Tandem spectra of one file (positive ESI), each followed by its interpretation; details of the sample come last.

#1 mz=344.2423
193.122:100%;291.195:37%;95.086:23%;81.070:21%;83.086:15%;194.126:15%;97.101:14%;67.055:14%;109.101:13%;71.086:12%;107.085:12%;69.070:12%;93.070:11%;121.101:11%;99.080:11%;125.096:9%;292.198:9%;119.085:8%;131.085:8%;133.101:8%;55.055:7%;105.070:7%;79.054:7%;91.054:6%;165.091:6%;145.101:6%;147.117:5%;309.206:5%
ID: The ion is C18H34NO5+. This ion alone may not settle the call. Confidence 0.94. RT 5.0 min.
Fragment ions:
309.206 C18H29O4+ (H2O + NH3 lost)
291.195 C18H27O3+ (2 H2O + NH3 lost)
165.091 C10H13O2+
147.117 C11H15+
145.101 C11H13+
133.101 C10H13+
131.085 C10H11+
125.096 C8H13O+
121.101 C9H13+
119.085 C9H11+
109.101 C8H13+
107.085 C8H11+
105.070 C8H9+
99.080 C6H11O+
97.101 C7H13+
95.086 C7H11+
93.070 C7H9+
91.054 C7H7+
83.086 C6H11+
81.070 C6H9+
79.054 C6H7+
71.086 C5H11+
69.070 C5H9+
67.055 C5H7+
55.055 C4H7+

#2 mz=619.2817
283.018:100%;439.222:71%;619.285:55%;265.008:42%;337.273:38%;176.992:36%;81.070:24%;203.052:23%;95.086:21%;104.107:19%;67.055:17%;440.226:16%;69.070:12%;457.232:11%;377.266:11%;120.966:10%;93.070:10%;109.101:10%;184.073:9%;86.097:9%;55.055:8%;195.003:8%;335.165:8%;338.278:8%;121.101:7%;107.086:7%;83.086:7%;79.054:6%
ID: Tentatively the lipid LPI 18:2 (C27H49O12P, [M+Na]+). Confidence 0.58. RT 5.1 min.
Fragment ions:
619.285 precursor
457.232 C21H39NaO7P+
439.222 C21H37NaO6P+
377.266 C21H38NaO4+
335.165 C22H23O3+
283.018 C6H13NaO9P+
265.008 C6H11NaO8P+
203.052 C6H12NaO6+
195.003 C3H9NaO6P+
176.992 C3H7NaO5P+
121.101 C9H13+
109.101 C8H13+
107.086 C8H11+
95.086 C7H11+
93.070 C7H9+
83.086 C6H11+
81.070 C6H9+
79.054 C6H7+
69.070 C5H9+
67.055 C5H7+
55.055 C4H7+

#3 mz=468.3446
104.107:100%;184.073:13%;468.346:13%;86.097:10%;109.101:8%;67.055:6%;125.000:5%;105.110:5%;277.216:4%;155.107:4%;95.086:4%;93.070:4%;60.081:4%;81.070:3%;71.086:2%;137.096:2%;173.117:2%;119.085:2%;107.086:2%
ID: Likely the lipid LPC O-15:0 (C23H50NO6P, [M+H]+). Confidence 0.71. RT 5.1 min.
Fragment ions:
468.346 precursor
184.073 C5H15NO4P+
155.107 C9H15O2+
125.000 C2H6O4P+
109.101 C8H13+
104.107 C5H14NO+
95.086 C7H11+
86.097 C5H12N+
67.055 C5H7+

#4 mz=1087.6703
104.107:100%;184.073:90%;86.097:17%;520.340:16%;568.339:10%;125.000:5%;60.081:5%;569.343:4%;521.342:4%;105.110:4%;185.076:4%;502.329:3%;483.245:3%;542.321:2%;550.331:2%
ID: Tentative composition C56H101N2O14P2+. Confidence 0.59. RT 5.1 min.
Fragment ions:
184.073 C5H15NO4P+
125.000 C2H6O4P+
104.107 C5H14NO+
86.097 C5H12N+
60.081 C3H10N+

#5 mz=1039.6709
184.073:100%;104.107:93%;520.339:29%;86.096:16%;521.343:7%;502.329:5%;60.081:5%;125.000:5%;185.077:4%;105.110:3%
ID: Tentative composition C52H101N2O14P2+. Likely class: Glycerophospholipids. Confidence 0.84. RT 5.1 min.
Fragment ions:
184.073 C5H15NO4P+
125.000 C2H6O4P+
104.107 C5H14NO+
86.096 C5H12N+
60.081 C3H10N+

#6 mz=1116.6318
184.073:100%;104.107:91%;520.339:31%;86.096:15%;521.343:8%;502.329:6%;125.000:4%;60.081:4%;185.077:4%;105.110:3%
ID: By mass alone: 104.107 C5H14NO+, 86.096 C5H12N+. Often a marker: 104.107 (choline); isomers are possible. RT 5.1 min.

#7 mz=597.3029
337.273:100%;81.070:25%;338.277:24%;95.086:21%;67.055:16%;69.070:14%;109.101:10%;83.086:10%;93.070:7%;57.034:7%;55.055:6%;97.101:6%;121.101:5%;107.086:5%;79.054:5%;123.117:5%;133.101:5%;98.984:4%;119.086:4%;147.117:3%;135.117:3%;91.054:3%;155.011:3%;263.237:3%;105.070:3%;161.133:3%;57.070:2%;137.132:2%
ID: Tentatively the lipid LPI 18:2 (C27H49O12P, [M+H]+). Confidence 0.64. RT 5.0 min.
Fragment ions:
337.273 C21H37O3+
133.101 C10H13+
123.117 C9H15+
121.101 C9H13+
109.101 C8H13+
107.086 C8H11+
98.984 H4O4P+
97.101 C7H13+
95.086 C7H11+
93.070 C7H9+
83.086 C6H11+
81.070 C6H9+
79.054 C6H7+
69.070 C5H9+
67.055 C5H7+
57.034 C3H5O+
55.055 C4H7+

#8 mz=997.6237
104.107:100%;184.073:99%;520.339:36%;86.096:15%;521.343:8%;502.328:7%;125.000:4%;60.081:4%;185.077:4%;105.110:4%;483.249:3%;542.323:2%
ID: By mass alone: 104.107 C5H14NO+, 86.096 C5H12N+. Often a marker: 104.107 (choline); isomers are possible. RT 5.1 min.

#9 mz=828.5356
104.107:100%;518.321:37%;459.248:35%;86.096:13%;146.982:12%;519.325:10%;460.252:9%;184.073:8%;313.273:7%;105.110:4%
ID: By mass alone: 104.107 C5H14NO+, 86.096 C5H12N+. Often a marker: 104.107 (choline); isomers are possible. RT 5.2 min.

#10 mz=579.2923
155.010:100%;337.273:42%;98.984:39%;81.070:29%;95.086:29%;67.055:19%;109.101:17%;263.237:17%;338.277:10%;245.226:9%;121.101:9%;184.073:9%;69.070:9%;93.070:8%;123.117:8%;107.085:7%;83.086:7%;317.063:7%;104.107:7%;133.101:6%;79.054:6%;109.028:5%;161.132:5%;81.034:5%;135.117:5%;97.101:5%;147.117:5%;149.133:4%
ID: Tentative composition C27H48O11P+. Likely class: Glycerophospholipids. Confidence 0.81. RT 5.0 min.
Fragment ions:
337.273 C21H37O3+
317.063 C9H18O10P+
263.237 C18H31O+
245.226 C18H29+
161.132 C12H17+
155.010 C3H8O5P+
149.133 C11H17+
147.117 C11H15+
135.117 C10H15+
133.101 C10H13+
123.117 C9H15+
121.101 C9H13+
109.101 C8H13+
109.028 C6H5O2+
107.085 C8H11+
98.984 H4O4P+
97.101 C7H13+
95.086 C7H11+
93.070 C7H9+
83.086 C6H11+
81.070 C6H9+
81.034 C5H5O+
79.054 C6H7+
69.070 C5H9+
67.055 C5H7+

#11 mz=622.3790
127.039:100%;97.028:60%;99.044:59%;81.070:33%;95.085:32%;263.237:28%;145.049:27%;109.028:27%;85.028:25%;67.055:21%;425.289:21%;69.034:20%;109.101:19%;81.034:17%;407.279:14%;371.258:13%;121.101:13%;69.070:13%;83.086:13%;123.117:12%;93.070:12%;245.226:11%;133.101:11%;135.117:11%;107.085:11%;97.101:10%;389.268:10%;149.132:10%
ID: [M+NH4]+ of C30H52O12; a weak lead is CCCCCC=CCC=CCCCCCCCC(=O)OCC1OC(OC2OC(CO)C(O)C(O)C2O)C(O)C(O)C1O or something close to it. Confidence 0.52. RT 5.1 min.
Possible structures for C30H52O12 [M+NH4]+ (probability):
CCCCCC=CCC=CCCCCCCCC(=O)OCC1(OC2OC(CO)C(O)C(O)C2O)OC(CO)C(O)C1O 6%
CCCCCC=CCC=CCCCCCCCC(=O)OCC1OC(OC2(CO)OC(CO)C(O)C2O)C(O)C(O)C1O 6%
CCCCCC=CCC=CCCCCCCCC(=O)OCC1OC(CO)(OC2OC(CO)C(O)C(O)C2O)C(O)C1O 3%
CCCCCC=CCC=CCCCCCCCC(=O)OCC1OC(OC2OC(CO)C(O)C(O)C2O)C(O)C(O)C1O 3%
other 82%
Fragment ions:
425.289 C24H41O6+
263.237 C18H31O+
245.226 C18H29+
149.132 C11H17+
145.049 C6H9O4+
135.117 C10H15+
133.101 C10H13+
127.039 C6H7O3+
123.117 C9H15+
121.101 C9H13+
109.101 C8H13+
109.028 C6H5O2+
107.085 C8H11+
99.044 C5H7O2+
97.101 C7H13+
97.028 C5H5O2+
95.085 C7H11+
93.070 C7H9+
85.028 C4H5O2+
83.086 C6H11+
81.070 C6H9+
81.034 C5H5O+
69.070 C5H9+
69.034 C4H5O+
67.055 C5H7+

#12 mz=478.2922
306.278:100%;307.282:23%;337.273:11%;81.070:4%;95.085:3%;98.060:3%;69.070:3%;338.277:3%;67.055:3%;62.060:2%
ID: [M+H]+ of C23H44NO7P; a weak lead is GP-NAE 18:2, CCCCCC=CCC=CCCCCCCCC(=O)NCCOP(=O)(O)OCC(O)CO or something close to it. Likely class: Glycerophospholipids. Confidence 0.57. RT 5.0 min.
Possible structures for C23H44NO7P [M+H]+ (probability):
GP-NAE 18:2, CCCCCC=CCC=CCCCCCCCC(=O)NCCOP(=O)(O)OCC(O)CO 57%
other 43%
Fragment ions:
337.273 C21H37O3+
306.278 C20H36NO+

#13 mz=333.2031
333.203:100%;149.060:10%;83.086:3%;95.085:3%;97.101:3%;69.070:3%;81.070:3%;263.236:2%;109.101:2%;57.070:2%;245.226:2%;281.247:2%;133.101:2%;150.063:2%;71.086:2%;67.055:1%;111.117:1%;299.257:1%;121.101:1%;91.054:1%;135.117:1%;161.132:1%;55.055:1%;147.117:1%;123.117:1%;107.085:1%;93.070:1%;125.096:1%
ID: Likely formula C18H30O4 ([M+Na]+, ion C18H30NaO4+). Confidence 0.71. RT 5.0 min.
Fragment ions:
333.203 precursor
161.132 C12H17+
149.060 C9H9O2+
147.117 C11H15+
135.117 C10H15+
133.101 C10H13+
125.096 C8H13O+
123.117 C9H15+
121.101 C9H13+
111.117 C8H15+
109.101 C8H13+
107.085 C8H11+
97.101 C7H13+
95.085 C7H11+
93.070 C7H9+
91.054 C7H7+
83.086 C6H11+
81.070 C6H9+
71.086 C5H11+
69.070 C5H9+
67.055 C5H7+
57.070 C4H9+
55.055 C4H7+

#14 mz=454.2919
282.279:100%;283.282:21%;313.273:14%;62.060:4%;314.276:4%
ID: Likely the lipid LPE 16:0 (C21H44NO7P, [M+H]+). Confidence 0.86. RT 5.2 min.
Fragment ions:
313.273 C19H37O3+
282.279 C18H36NO+
62.060 C2H8NO+

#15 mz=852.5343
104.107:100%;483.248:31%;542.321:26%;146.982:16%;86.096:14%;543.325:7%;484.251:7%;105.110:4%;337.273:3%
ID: By mass alone: 104.107 C5H14NO+, 86.096 C5H12N+. Often a marker: 104.107 (choline); isomers are possible. RT 5.1 min.

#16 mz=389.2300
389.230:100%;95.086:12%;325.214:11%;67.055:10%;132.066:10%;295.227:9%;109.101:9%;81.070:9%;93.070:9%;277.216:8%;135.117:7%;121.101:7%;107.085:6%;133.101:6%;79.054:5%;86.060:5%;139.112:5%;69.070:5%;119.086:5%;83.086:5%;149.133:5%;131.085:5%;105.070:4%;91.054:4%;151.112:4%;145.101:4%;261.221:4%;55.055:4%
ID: Tentative composition C23H33O5+. A better scan would help confirm this. Confidence 0.82. RT 5.0 min.
Fragment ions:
389.230 precursor
277.216 C18H29O2+
261.221 C18H29O+
151.112 C10H15O+
149.133 C11H17+
145.101 C11H13+
139.112 C9H15O+
135.117 C10H15+
133.101 C10H13+
131.085 C10H11+
121.101 C9H13+
119.086 C9H11+
109.101 C8H13+
107.085 C8H11+
105.070 C8H9+
95.086 C7H11+
93.070 C7H9+
91.054 C7H7+
83.086 C6H11+
81.070 C6H9+
79.054 C6H7+
69.070 C5H9+
67.055 C5H7+
55.055 C4H7+

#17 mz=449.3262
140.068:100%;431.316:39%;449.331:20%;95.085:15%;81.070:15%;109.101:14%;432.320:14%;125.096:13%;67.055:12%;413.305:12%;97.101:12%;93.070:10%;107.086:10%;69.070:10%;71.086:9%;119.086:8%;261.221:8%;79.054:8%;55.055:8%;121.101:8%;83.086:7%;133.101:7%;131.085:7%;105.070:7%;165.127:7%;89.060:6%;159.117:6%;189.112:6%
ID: Tentative composition C27H45O5+. This ion alone may not settle the call. Confidence 0.76. RT 5.1 min.
Fragment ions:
449.331 precursor
431.316 C27H43O4+ (H2O lost)
413.305 C27H41O3+ (2 H2O lost)
261.221 C18H29O+
189.112 C9H17O4+
165.127 C11H17O+
159.117 C12H15+
133.101 C10H13+
131.085 C10H11+
125.096 C8H13O+
121.101 C9H13+
119.086 C9H11+
109.101 C8H13+
107.086 C8H11+
105.070 C8H9+
97.101 C7H13+
95.085 C7H11+
93.070 C7H9+
83.086 C6H11+
81.070 C6H9+
79.054 C6H7+
71.086 C5H11+
69.070 C5H9+
67.055 C5H7+
55.055 C4H7+

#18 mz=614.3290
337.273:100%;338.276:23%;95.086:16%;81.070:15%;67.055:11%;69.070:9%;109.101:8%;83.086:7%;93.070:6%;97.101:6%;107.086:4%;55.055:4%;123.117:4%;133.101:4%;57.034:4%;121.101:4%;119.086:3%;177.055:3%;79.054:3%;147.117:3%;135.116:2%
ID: Tentatively the lipid LPI 18:2 (C27H49O12P, [M+NH4]+). Confidence 0.59. RT 5.0 min.
Fragment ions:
337.273 C21H37O3+
109.101 C8H13+
107.086 C8H11+
97.101 C7H13+
95.086 C7H11+
93.070 C7H9+
83.086 C6H11+
81.070 C6H9+
69.070 C5H9+
67.055 C5H7+
55.055 C4H7+

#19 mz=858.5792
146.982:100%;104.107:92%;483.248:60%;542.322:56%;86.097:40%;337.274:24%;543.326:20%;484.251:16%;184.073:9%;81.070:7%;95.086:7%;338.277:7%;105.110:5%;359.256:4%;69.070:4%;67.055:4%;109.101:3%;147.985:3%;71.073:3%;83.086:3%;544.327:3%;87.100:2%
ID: Tentative composition C40H85NNaO16+. This ion alone may not settle the call. RT 5.0 min.

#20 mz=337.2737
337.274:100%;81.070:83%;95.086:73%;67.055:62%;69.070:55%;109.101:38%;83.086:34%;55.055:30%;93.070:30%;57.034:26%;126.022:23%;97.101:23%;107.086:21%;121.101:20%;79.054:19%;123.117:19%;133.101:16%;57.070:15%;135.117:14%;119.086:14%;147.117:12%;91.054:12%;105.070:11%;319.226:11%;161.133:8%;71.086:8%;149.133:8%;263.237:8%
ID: Likely the lipid MG 18:2 (C21H38O4, [M+H-H2O]+). Confidence 0.70. RT 5.0 min.
Fragment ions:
337.274 precursor
263.237 C18H31O+ (C3H6O2 lost)
161.133 C12H17+
149.133 C11H17+
147.117 C11H15+
135.117 C10H15+
133.101 C10H13+
123.117 C9H15+
121.101 C9H13+
119.086 C9H11+
109.101 C8H13+
107.086 C8H11+
105.070 C8H9+
97.101 C7H13+
95.086 C7H11+
93.070 C7H9+
91.054 C7H7+
83.086 C6H11+
81.070 C6H9+
79.054 C6H7+
71.086 C5H11+
69.070 C5H9+
67.055 C5H7+
57.070 C4H9+
57.034 C3H5O+
55.055 C4H7+

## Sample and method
Species: Mus musculus
Acquired on: Q Exactive
Study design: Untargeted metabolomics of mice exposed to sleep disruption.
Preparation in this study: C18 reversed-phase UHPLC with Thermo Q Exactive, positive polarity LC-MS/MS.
Treatment: sleep disruption (group not specified)
Method: C18 reversed-phase UHPLC, positive mode, Q Exactive
Strain: C57BL/6N
Project: ONR MouseStudy
MassIVE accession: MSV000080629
